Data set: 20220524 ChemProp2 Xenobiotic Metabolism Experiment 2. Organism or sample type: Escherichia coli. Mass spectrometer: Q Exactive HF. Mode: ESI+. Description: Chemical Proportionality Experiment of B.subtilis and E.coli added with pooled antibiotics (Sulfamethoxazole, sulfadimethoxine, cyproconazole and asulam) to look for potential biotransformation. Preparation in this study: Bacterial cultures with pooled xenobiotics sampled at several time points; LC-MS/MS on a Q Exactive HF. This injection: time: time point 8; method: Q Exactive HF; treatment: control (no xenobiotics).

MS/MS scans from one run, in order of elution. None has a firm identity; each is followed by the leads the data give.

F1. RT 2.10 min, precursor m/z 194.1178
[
m/z: 58.0658 | I: 27 C3H8N+;
m/z: 82.9336 | I: 10;
m/z: 105.0339 | I: 7 C7H5O+ loss of C4H11NO;
m/z: 105.0697 | I: 11 C8H9+ loss of C3H7NO2;
m/z: 121.0648 | I: 20 C8H9O+ loss of C3H7NO;
m/z: 135.0439 | I: 73 C8H7O2+ loss of C3H9N;
m/z: 141.9699 | I: 20;
m/z: 142.9780 | I: 12;
m/z: 170.9732 | I: 25;
m/z: 194.1174 | I: 100 precursor
]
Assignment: Ion formula C11H16NO2+; adduct and structure open. This scan alone may not settle the call. (p = 0.97)

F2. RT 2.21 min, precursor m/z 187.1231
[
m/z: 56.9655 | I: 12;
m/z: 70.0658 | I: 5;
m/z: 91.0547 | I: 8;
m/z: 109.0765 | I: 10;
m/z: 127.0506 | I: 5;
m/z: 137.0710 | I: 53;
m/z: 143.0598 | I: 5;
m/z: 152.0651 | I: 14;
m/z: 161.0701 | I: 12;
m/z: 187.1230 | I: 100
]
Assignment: Ion formula C12H15N2+; adduct and structure open. This scan alone may not settle the call.

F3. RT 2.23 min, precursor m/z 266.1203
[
m/z: 105.0702 | I: 100 C8H9+;
m/z: 134.0966 | I: 13 C9H12N+;
m/z: 162.0916 | I: 17 C10H12NO+;
m/z: 172.1123 | I: 3;
m/z: 200.1073 | I: 6 C13H14NO+ loss of CH6OS;
m/z: 224.9025 | I: 3;
m/z: 224.9236 | I: 4;
m/z: 248.1111 | I: 5 C14H18NOS+ loss of H2O;
m/z: 249.1023 | I: 6;
m/z: 266.1213 | I: 26 precursor
]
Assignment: Ion formula probably C14H20NO2S+. (p = 0.51)

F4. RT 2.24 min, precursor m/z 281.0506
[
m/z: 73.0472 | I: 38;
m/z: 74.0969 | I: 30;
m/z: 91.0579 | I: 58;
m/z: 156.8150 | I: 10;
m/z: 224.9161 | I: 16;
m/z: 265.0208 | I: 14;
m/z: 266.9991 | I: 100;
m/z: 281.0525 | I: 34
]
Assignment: Likely siloxane background ion. (p = 0.95)

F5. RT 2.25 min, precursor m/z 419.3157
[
m/z: 57.0705 | I: 47 C4H9+;
m/z: 71.0861 | I: 100 C5H11+;
m/z: 85.1016 | I: 50 C6H13+;
m/z: 149.0234 | I: 73 C8H5O3+;
m/z: 188.7739 | I: 6;
m/z: 224.9209 | I: 8;
m/z: 252.2893 | I: 6;
m/z: 342.6735 | I: 6
]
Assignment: C26H43O4+; most likely C26H42O4 as [M+H]+. No structure assigned. (p = 0.97).
Structure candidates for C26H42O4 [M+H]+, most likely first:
- Diisononyl phthalate, CC(C)CCCCCCOC(=O)c1ccccc1C(=O)OCCCCCCC(C)C 30%
- Bis(3,5,5-trimethylhexyl) phthalate, CC(CCOC(=O)c1ccccc1C(=O)OCCC(C)CC(C)(C)C)CC(C)(C)C 5%
- bis(2,4-dimethylheptyl) benzene-1,2-dicarboxylate, CCCC(C)CC(C)COC(=O)c1ccccc1C(=O)OCC(C)CC(C)CCC 3%
- something else 62%

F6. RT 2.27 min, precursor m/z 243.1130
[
m/z: 70.0657 | I: 15 C4H8N+;
m/z: 86.0970 | I: 3;
m/z: 144.0442 | I: 3;
m/z: 173.1285 | I: 4;
m/z: 195.0917 | I: 81 C13H11N2+ loss of CH4O2;
m/z: 198.0547 | I: 4 C12H8NO2+ loss of C2H7N;
m/z: 201.1235 | I: 7;
m/z: 215.1176 | I: 20 C13H15N2O+ loss of CO;
m/z: 225.1022 | I: 13 C14H13N2O+ loss of H2O;
m/z: 243.1126 | I: 100 precursor
]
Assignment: Tentatively Fusarindole C, OCCC(O)c1nccc2c1[nH]c1ccccc12 (C14H14N2O2, [M+H]+). (p = 0.66).
Structure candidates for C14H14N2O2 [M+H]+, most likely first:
- Fusarindole C, OCCC(O)c1nccc2c1[nH]c1ccccc12 66%
- something else 34%

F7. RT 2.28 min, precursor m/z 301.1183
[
m/z: 185.0705 | I: 11 C11H9N2O+;
m/z: 211.0865 | I: 23 C13H11N2O+ loss of C3H6O3;
m/z: 213.0652 | I: 6 C12H9N2O2+ loss of C4H8O2;
m/z: 224.8812 | I: 3;
m/z: 235.0858 | I: 6;
m/z: 239.0815 | I: 21 C14H11N2O2+ loss of C2H6O2;
m/z: 247.0866 | I: 11 C16H11N2O+ loss of 3 H2O;
m/z: 265.0966 | I: 7 C16H13N2O2+ loss of 2 H2O;
m/z: 283.1072 | I: 100 C16H15N2O3+ loss of H2O;
m/z: 301.1173 | I: 6 precursor
]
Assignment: Tentatively 3,4,5-trihydroxy-1-(9H-pyrido[3,4-b]indol-1-yl)pentan-1-one, O=C(CC(O)C(O)CO)c1nccc2c1[nH]c1ccccc12 (C16H16N2O4, [M+H]+). Class: Harmala alkaloids. (p = 0.64).
Structure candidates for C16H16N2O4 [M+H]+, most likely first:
- 3,4,5-trihydroxy-1-(9H-pyrido[3,4-b]indol-1-yl)pentan-1-one, O=C(CC(O)C(O)CO)c1nccc2c1[nH]c1ccccc12 64%
- 3,4,5-trihydroxy-2-(9H-pyrido[3,4-b]indol-1-yl)pentanal, O=CC(c1nccc2c1[nH]c1ccccc12)C(O)C(O)CO 3%
- something else 33%

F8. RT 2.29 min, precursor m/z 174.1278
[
m/z: 57.0341 | I: 5;
m/z: 57.0707 | I: 3 C4H9+;
m/z: 113.9640 | I: 4;
m/z: 118.0655 | I: 13 C8H8N+ loss of C4H8;
m/z: 132.0808 | I: 28 C9H10N+ loss of C3H6;
m/z: 144.0806 | I: 3 C10H10N+ loss of C2H6;
m/z: 145.0888 | I: 5 C10H11N+•;
m/z: 158.0958 | I: 3 C11H12N+ loss of CH4;
m/z: 159.1043 | I: 7 C11H13N+•;
m/z: 174.1277 | I: 100 precursor
]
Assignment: [M+H]+ of C12H15N, probably 2,2,4-Trimethyl-1,2-dihydroquinoline, CC1=CC(C)(C)Nc2ccccc21. This scan alone may not settle the call. (p = 0.70).
Structure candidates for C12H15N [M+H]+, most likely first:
- 2,2,4-Trimethyl-1,2-dihydroquinoline, CC1=CC(C)(C)Nc2ccccc21 70%
- something else 30%

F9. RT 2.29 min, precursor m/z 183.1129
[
m/z: 70.0657 | I: 8 C4H8N+;
m/z: 83.0497 | I: 8 C5H7O+;
m/z: 99.0920 | I: 8 C5H11N2+ loss of C4H4O2;
m/z: 101.0714 | I: 9 C4H9N2O+ loss of C5H6O;
m/z: 127.0867 | I: 20 C6H11N2O+ loss of C3H4O;
m/z: 127.1230 | I: 10 C7H15N2+ loss of C2O2;
m/z: 138.0914 | I: 11 C8H12NO+ loss of CH3NO;
m/z: 138.1276 | I: 12;
m/z: 155.1179 | I: 48 C8H15N2O+ loss of CO;
m/z: 183.1126 | I: 100 precursor
]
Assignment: Ion formula probably C9H15N2O2+. May be an in-source fragment. (p = 0.59)

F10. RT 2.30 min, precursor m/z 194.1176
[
m/z: 58.0658 | I: 20 C3H8N+;
m/z: 105.0702 | I: 98 C8H9+ loss of C3H7NO2;
m/z: 121.0654 | I: 39 C8H9O+ loss of C3H7NO;
m/z: 122.0962 | I: 15 C8H12N+ loss of C3H4O2;
m/z: 135.0441 | I: 75 C8H7O2+ loss of C3H9N;
m/z: 141.9704 | I: 17;
m/z: 142.9783 | I: 22;
m/z: 149.0595 | I: 13 C9H9O2+ loss of C2H7N;
m/z: 170.9727 | I: 32;
m/z: 194.1171 | I: 100 precursor
]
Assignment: C11H16NO2+; most likely C11H15NO2 as [M+H]+. No structure assigned. (p = 0.86).
Structure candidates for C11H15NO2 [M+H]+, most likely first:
- 2-hydroxy-N-(2-phenylethyl)propanamide, CC(O)C(=O)NCCc1ccccc1 14%
- something else 86%

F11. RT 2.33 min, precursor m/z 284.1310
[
m/z: 61.0113 | I: 13 C2H5S+;
m/z: 91.0217 | I: 12 C3H7OS+;
m/z: 105.0702 | I: 100 C8H9+;
m/z: 122.0966 | I: 17 C8H12N+;
m/z: 134.0966 | I: 14 C9H12N+;
m/z: 163.0423 | I: 18 C6H11O3S+;
m/z: 200.1071 | I: 11 C13H14NO+ loss of CH8O2S;
m/z: 248.1105 | I: 12 C14H18NOS+ loss of 2 H2O;
m/z: 249.1019 | I: 11;
m/z: 284.1338 | I: 11 precursor
]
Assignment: C14H22NO3S+; most likely C14H21NO3S as [M+H]+. No structure assigned. (p = 0.86)

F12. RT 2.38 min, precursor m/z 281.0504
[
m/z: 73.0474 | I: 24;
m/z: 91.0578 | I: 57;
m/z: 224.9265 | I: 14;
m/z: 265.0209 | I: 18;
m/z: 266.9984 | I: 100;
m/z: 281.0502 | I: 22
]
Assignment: Likely siloxane background ion. (p = 0.95)

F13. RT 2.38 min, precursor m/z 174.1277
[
m/z: 57.0340 | I: 7;
m/z: 118.0652 | I: 12 C8H8N+ loss of C4H8;
m/z: 120.8634 | I: 2;
m/z: 128.8676 | I: 2;
m/z: 132.0807 | I: 26 C9H10N+ loss of C3H6;
m/z: 144.0800 | I: 3 C10H10N+ loss of C2H6;
m/z: 145.0887 | I: 6 C10H11N+•;
m/z: 146.0810 | I: 3;
m/z: 159.1043 | I: 8 C11H13N+•;
m/z: 174.1277 | I: 100 precursor
]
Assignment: [M+H]+ of C12H15N, probably 2,2,4-Trimethyl-1,2-dihydroquinoline, CC1=CC(C)(C)Nc2ccccc21. (p = 0.75).
Structure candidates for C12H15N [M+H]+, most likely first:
- 2,2,4-Trimethyl-1,2-dihydroquinoline, CC1=CC(C)(C)Nc2ccccc21 75%
- something else 25%

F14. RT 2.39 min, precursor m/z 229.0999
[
m/z: 70.0657 | I: 4;
m/z: 84.0812 | I: 3;
m/z: 105.0701 | I: 7 C8H9+;
m/z: 125.0714 | I: 11 C6H9N2O+;
m/z: 141.0002 | I: 4;
m/z: 153.1019 | I: 3;
m/z: 181.0971 | I: 100 C9H13N2O2+ loss of CH4S;
m/z: 211.0867 | I: 8;
m/z: 224.9160 | I: 4;
m/z: 229.0986 | I: 5 precursor
]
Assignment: Tentatively cyclo(methionylpropyl), CSCCC1NC(=O)C2CCCN2C1=O or a related isomer (C10H16N2O2S, [M+H]+). (p = 0.57).
Structure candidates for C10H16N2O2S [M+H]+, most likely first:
- cyclo(methionylpropyl), CSCCC1NC(=O)C2CCCN2C1=O 57%
- something else 43%

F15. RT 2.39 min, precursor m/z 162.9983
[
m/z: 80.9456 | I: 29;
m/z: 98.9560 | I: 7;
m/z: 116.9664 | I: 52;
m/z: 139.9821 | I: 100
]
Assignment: Likely inorganic or metal-containing ion. (p = 0.80)

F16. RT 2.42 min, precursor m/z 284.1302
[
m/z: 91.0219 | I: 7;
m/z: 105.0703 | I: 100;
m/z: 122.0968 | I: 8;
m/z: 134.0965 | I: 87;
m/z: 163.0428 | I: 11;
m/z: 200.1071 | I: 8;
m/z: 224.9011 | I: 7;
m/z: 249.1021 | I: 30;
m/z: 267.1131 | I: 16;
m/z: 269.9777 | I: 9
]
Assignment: Small ions: 134.0965 C9H12N+, 122.0968 C8H12N+, 105.0703 C8H9+. No formula scored well. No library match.

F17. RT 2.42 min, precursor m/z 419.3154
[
m/z: 57.0706 | I: 59 C4H9+;
m/z: 71.0862 | I: 100 C5H11+;
m/z: 77.0694 | I: 6;
m/z: 85.1018 | I: 55 C6H13+;
m/z: 89.9010 | I: 7;
m/z: 149.0235 | I: 94 C8H5O3+;
m/z: 173.8362 | I: 5;
m/z: 190.0964 | I: 6;
m/z: 208.0568 | I: 6;
m/z: 363.8599 | I: 6
]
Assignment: C26H43O4+; most likely C26H42O4 as [M+H]+. No structure assigned. (p = 0.97).
Structure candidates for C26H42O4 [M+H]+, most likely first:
- Diisononyl phthalate, CC(C)CCCCCCOC(=O)c1ccccc1C(=O)OCCCCCCC(C)C 30%
- Bis(3,5,5-trimethylhexyl) phthalate, CC(CCOC(=O)c1ccccc1C(=O)OCCC(C)CC(C)(C)C)CC(C)(C)C 5%
- bis(2,4-dimethylheptyl) benzene-1,2-dicarboxylate, CCCC(C)CC(C)COC(=O)c1ccccc1C(=O)OCC(C)CC(C)CCC 3%
- something else 62%

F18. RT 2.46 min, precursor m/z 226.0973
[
m/z: 134.0979 | I: 5;
m/z: 181.0752 | I: 4 C12H9N2+ loss of CH3NO;
m/z: 199.0867 | I: 100 C12H11N2O+ loss of HCN;
m/z: 226.0972 | I: 25 precursor
]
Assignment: C13H12N3O+; most likely C13H11N3O as [M+H]+. No structure assigned. (p = 0.89).
Structure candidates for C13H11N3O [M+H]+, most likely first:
- 3,6-diamino-10H-acridin-9-one, Nc1ccc2c(=O)c3ccc(N)cc3[nH]c2c1 26%
- 4-(2-aminoimidazo[1,2-a]pyridin-3-yl)phenol, Nc1nc2ccccn2c1-c1ccc(O)cc1 5%
- something else 69%

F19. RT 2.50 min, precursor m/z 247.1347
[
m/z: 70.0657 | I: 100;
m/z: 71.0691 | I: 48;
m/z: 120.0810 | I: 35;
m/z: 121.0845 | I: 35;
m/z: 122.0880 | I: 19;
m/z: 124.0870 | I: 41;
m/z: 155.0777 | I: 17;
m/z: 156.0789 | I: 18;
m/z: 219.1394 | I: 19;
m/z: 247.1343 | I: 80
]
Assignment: Precursor loses CO to 219.1394. Small ions: 124.0870 C6H10N3+. No formula scored well. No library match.

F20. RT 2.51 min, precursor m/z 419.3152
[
m/z: 57.0706 | I: 42 C4H9+;
m/z: 67.0068 | I: 6;
m/z: 71.0860 | I: 100 C5H11+;
m/z: 85.1015 | I: 45 C6H13+;
m/z: 95.9787 | I: 5;
m/z: 149.0235 | I: 77 C8H5O3+;
m/z: 202.9911 | I: 6;
m/z: 219.8693 | I: 13;
m/z: 219.8955 | I: 20
]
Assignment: C26H43O4+; most likely C26H42O4 as [M+H]+. No structure assigned. (p = 0.96).
Structure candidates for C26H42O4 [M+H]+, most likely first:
- Diisononyl phthalate, CC(C)CCCCCCOC(=O)c1ccccc1C(=O)OCCCCCCC(C)C 30%
- Bis(3,5,5-trimethylhexyl) phthalate, CC(CCOC(=O)c1ccccc1C(=O)OCCC(C)CC(C)(C)C)CC(C)(C)C 5%
- bis(2,4-dimethylheptyl) benzene-1,2-dicarboxylate, CCCC(C)CC(C)COC(=O)c1ccccc1C(=O)OCC(C)CC(C)CCC 3%
- something else 62%

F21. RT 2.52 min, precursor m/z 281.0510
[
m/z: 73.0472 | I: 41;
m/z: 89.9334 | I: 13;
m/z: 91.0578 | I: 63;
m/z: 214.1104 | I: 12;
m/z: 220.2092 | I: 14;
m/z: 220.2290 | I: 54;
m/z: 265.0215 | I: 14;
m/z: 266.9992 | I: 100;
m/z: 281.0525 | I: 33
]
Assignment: Likely siloxane background ion. (p = 0.95)

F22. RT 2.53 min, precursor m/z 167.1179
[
m/z: 84.9603 | I: 4;
m/z: 97.0763 | I: 6 C5H9N2+ loss of C4H6O;
m/z: 111.0555 | I: 5 C5H7N2O+ (piece *c1nccnc1OC);
m/z: 124.0635 | I: 10 C6H8N2O+•;
m/z: 125.0710 | I: 81 C6H9N2O+ loss of C3H6;
m/z: 139.1228 | I: 5 C8H15N2+ loss of CO;
m/z: 167.1178 | I: 100 precursor
]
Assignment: [M+H]+ of C9H14N2O, probably 3-Isobutyl-2-methoxypyrazine, COc1nccnc1CC(C)C. (p = 0.75).
Structure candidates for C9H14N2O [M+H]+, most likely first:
- 3-Isobutyl-2-methoxypyrazine, COc1nccnc1CC(C)C 75%
- 5-methyl-3-(2-methylpropyl)-1H-pyrazin-2-one, Cc1c[nH]c(=O)c(CC(C)C)n1 4%
- something else 21%

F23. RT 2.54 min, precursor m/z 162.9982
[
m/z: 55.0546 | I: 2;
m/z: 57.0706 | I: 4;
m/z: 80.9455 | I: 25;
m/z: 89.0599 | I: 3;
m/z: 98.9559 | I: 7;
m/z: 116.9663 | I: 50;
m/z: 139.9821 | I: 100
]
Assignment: Likely inorganic or metal-containing ion. (p = 0.80)

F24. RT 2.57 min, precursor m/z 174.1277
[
m/z: 57.0341 | I: 5;
m/z: 72.0811 | I: 5 C4H10N+;
m/z: 118.0655 | I: 13 C8H8N+ loss of C4H8;
m/z: 132.0808 | I: 25 C9H10N+ loss of C3H6;
m/z: 144.0815 | I: 3 C10H10N+ loss of C2H6;
m/z: 145.0883 | I: 7 C10H11N+•;
m/z: 146.0803 | I: 3;
m/z: 157.1013 | I: 3 C12H13+ loss of NH3;
m/z: 159.1039 | I: 5 C11H13N+•;
m/z: 174.1277 | I: 100 precursor
]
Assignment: Tentatively 2,2,4-Trimethyl-1,2-dihydroquinoline, CC1=CC(C)(C)Nc2ccccc21 (C12H15N, [M+H]+). (p = 0.69).
Structure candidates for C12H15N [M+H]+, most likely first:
- 2,2,4-Trimethyl-1,2-dihydroquinoline, CC1=CC(C)(C)Nc2ccccc21 69%
- something else 31%

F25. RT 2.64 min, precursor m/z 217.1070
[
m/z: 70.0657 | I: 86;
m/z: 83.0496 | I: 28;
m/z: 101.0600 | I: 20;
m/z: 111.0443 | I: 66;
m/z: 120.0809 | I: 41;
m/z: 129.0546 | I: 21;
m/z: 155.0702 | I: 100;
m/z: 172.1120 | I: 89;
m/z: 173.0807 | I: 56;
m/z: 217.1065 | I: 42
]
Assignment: Small ions: 155.0702 C8H11O3+, 129.0546 C6H9O3+, 120.0809 C8H10N+, 111.0443 C6H7O2+, 101.0600 C5H9O2+, 83.0496 C5H7O+. Possible markers: 120.0809 (phenylalanine immonium). No formula scored well. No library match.

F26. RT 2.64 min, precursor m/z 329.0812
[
m/z: 84.9601 | I: 11;
m/z: 224.9234 | I: 2;
m/z: 246.0803 | I: 3;
m/z: 283.0745 | I: 9;
m/z: 301.0857 | I: 100 C20H13O3+ loss of CO;
m/z: 319.0963 | I: 60;
m/z: 322.1057 | I: 2;
m/z: 324.1028 | I: 3;
m/z: 329.0827 | I: 5 precursor
]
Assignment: Ion formula probably C21H13O4+. (p = 0.63)

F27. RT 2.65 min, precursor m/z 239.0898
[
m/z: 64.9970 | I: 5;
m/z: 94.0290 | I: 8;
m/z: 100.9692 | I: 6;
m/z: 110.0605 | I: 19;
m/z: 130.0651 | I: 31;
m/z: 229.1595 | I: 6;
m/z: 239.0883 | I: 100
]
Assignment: Small ions: 130.0651 C9H8N+, 110.0605 C6H8NO+, 94.0290 C5H4NO+. Possible markers: 130.0651 (indole methylene). No formula scored well. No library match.

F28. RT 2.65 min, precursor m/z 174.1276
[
m/z: 57.0341 | I: 5;
m/z: 95.0331 | I: 2;
m/z: 118.0656 | I: 14 C8H8N+ loss of C4H8;
m/z: 132.0810 | I: 24 C9H10N+ loss of C3H6;
m/z: 144.0813 | I: 2 C10H10N+ loss of C2H6;
m/z: 145.0885 | I: 6 C10H11N+•;
m/z: 146.0811 | I: 3;
m/z: 151.9373 | I: 2;
m/z: 159.1043 | I: 7 C11H13N+•;
m/z: 174.1277 | I: 100 precursor
]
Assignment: Tentatively 2,2,4-Trimethyl-1,2-dihydroquinoline, CC1=CC(C)(C)Nc2ccccc21 (C12H15N, [M+H]+). (p = 0.69).
Structure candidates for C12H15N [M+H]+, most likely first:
- 2,2,4-Trimethyl-1,2-dihydroquinoline, CC1=CC(C)(C)Nc2ccccc21 69%
- something else 31%

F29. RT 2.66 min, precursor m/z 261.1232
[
m/z: 70.0657 | I: 59 C4H8N+;
m/z: 98.0604 | I: 14 C5H8NO+;
m/z: 107.0495 | I: 20 C7H7O+;
m/z: 119.0491 | I: 5 C8H7O+;
m/z: 136.0756 | I: 71 C8H10NO+;
m/z: 147.0437 | I: 4 C9H7O2+;
m/z: 154.0734 | I: 5;
m/z: 155.0818 | I: 12 C7H11N2O2+;
m/z: 167.0637 | I: 100;
m/z: 224.9248 | I: 5
]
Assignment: Tentatively cyclo(tyrosyl-prolyl), O=C1NC(Cc2ccc(O)cc2)C(=O)N2CCCC12 or a related isomer (C14H16N2O3, [M+H]+). (p = 0.65).
Structure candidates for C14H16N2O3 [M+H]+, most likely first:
- cyclo(tyrosyl-prolyl), O=C1NC(Cc2ccc(O)cc2)C(=O)N2CCCC12 65%
- something else 35%

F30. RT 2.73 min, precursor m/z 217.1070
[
m/z: 55.0549 | I: 13 C4H7+;
m/z: 70.0656 | I: 8;
m/z: 83.0496 | I: 27 C5H7O+;
m/z: 89.0599 | I: 10 C4H9O2+;
m/z: 101.0601 | I: 19 C5H9O2+;
m/z: 111.0443 | I: 71 C6H7O2+;
m/z: 129.0546 | I: 20 C6H9O3+ loss of C4H8O2;
m/z: 155.0702 | I: 100 C8H11O3+ loss of C2H6O2;
m/z: 173.0809 | I: 64 C8H13O4+ loss of C2H4O;
m/z: 217.1071 | I: 46 precursor
]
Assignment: Tentatively Lactone G (AA-DEG), O=C1CCCCC(=O)OCCOCCO1 (C10H16O5, [M+H]+). (p = 0.61).
Structure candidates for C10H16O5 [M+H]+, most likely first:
- Lactone G (AA-DEG), O=C1CCCCC(=O)OCCOCCO1 61%
- something else 39%

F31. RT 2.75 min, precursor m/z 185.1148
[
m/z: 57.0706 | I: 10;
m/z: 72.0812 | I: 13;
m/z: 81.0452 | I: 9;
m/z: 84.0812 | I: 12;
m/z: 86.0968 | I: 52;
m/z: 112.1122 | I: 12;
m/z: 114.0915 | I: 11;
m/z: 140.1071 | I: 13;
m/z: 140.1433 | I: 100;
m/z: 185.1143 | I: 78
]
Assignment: Small ions: 140.1071 C8H14NO+, 114.0915 C6H12NO+, 112.1122 C7H14N+. No formula scored well. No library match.

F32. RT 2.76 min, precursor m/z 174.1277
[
m/z: 51.9748 | I: 3;
m/z: 57.0340 | I: 4;
m/z: 118.0652 | I: 16 C8H8N+ loss of C4H8;
m/z: 130.0654 | I: 17 C9H8N+ loss of C3H8;
m/z: 132.0808 | I: 25 C9H10N+ loss of C3H6;
m/z: 144.0797 | I: 2;
m/z: 145.0888 | I: 7 C10H11N+•;
m/z: 158.0957 | I: 3 C11H12N+ loss of CH4;
m/z: 159.1045 | I: 6 C11H13N+•;
m/z: 174.1277 | I: 100 precursor
]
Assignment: [M+H]+ of C12H15N, probably 2,2,4-Trimethyl-1,2-dihydroquinoline, CC1=CC(C)(C)Nc2ccccc21. Class: Quinolines and derivatives. (p = 0.84).
Structure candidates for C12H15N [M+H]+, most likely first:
- 2,2,4-Trimethyl-1,2-dihydroquinoline, CC1=CC(C)(C)Nc2ccccc21 84%
- something else 16%

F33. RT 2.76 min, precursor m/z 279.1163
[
m/z: 91.0546 | I: 15 C7H7+;
m/z: 121.0648 | I: 13 C8H9O+;
m/z: 159.0908 | I: 13;
m/z: 175.0860 | I: 13 C10H11N2O+;
m/z: 186.0912 | I: 11 C12H12NO+ loss of C2H7NOS;
m/z: 203.1169 | I: 12;
m/z: 219.0564 | I: 12;
m/z: 221.0728 | I: 12;
m/z: 231.1126 | I: 100 C13H15N2O2+ loss of CH4S;
m/z: 234.0774 | I: 48
]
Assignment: C14H19N2O2S+; most likely C14H18N2O2S as [M+H]+. No structure assigned. Class: Carboxylic acids and derivatives. This scan alone may not settle the call. (p = 0.93).
Structure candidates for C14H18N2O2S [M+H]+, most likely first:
- 3-benzyl-6-(2-methylsulfanylethyl)piperazine-2,5-dione, CSCCC1NC(=O)C(Cc2ccccc2)NC1=O (in silico) 19%
- something else 81%

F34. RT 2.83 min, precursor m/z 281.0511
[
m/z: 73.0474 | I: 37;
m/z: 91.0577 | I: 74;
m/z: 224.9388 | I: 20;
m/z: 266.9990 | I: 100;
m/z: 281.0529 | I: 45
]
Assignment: Likely siloxane background ion. (p = 0.95)
